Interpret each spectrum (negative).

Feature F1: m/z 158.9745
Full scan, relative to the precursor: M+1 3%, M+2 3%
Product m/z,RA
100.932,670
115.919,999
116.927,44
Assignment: Reads as inorganic or metal-containing ion. Retention time: 692 s. Energy setting: 30.

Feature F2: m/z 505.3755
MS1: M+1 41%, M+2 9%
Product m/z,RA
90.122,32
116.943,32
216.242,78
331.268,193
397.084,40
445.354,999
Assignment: Ion formula C27H53O8-; adduct and structure open. A better scan would help confirm this. Retention time: 690 s. Energy setting: 30.
Peaks: 445.354 C25H49O6- (C2H4O2 lost)

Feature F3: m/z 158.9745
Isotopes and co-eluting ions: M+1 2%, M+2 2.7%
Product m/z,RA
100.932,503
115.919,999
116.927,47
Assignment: Reads as inorganic or metal-containing ion. Retention time: 695 s. Energy setting: 30.

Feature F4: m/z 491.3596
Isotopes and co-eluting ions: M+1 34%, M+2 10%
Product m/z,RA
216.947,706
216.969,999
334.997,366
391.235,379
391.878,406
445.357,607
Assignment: Tentative composition C26H51O8-. A better scan would help confirm this. Some main peaks are unassigned, so the spectrum may be mixed. Retention time: 691 s. Energy setting: 30.

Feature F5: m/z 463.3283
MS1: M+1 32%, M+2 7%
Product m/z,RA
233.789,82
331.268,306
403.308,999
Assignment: Ion formula C24H47O8-; adduct and structure open. A better scan would help confirm this. Retention time: 692 s. Energy setting: 30.

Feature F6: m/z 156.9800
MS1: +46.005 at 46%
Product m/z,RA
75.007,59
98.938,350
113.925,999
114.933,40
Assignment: Reads as inorganic or metal-containing ion. Retention time: 691 s. Energy setting: 30.

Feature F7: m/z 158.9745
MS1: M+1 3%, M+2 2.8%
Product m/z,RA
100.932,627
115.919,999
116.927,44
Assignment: Reads as inorganic or metal-containing ion. Retention time: 690 s. Energy setting: 30.

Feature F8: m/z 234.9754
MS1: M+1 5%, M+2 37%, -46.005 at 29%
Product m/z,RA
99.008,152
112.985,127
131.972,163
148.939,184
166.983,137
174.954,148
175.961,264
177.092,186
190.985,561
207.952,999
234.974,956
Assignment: Reads as inorganic or metal-containing ion. Retention time: 694 s. Energy setting: 30.

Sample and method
Organism: Homo sapiens
MS platform: Thermo Q Exactive HF hybrid Orbitrap
Method: reversed phase C18, negative mode
Treatment: fatty acid supplementation
Mass range: lowmz
Material: iPSC-derived cardiomyocytes
Time: 12 days
Genotype: HADHA mutant
Data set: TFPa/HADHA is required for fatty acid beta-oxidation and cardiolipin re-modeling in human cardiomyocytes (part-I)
